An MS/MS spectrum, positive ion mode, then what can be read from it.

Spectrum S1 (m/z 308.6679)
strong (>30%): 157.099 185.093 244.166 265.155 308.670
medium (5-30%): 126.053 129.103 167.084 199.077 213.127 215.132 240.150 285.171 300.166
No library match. No confident formula. Retention time: 0.6 min.

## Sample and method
Sample origin: Homo sapiens
Mass spectrometer: maXis impact HD
Sample: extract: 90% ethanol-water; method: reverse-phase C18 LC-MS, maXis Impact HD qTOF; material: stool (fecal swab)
Study: American Gut Phase 1 - Metabolomics
